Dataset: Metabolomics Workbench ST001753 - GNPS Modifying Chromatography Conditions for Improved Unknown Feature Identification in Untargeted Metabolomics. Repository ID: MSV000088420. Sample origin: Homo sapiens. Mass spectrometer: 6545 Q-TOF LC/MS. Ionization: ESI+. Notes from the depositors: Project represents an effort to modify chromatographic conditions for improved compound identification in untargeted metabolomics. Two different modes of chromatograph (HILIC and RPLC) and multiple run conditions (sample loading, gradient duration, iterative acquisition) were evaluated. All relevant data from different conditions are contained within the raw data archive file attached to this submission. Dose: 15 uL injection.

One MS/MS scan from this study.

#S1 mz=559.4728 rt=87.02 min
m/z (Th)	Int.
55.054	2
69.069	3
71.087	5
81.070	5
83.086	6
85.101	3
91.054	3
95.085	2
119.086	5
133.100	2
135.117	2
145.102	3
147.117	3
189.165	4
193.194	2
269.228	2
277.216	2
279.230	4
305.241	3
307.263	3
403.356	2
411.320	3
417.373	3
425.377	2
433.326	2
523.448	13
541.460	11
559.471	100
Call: Mass differences fit H2O to 541.460. Main product ions: 541.460 C36H61O3+, 83.086 C6H11+. Tentative composition C36H63O4+. (p = 0.83)
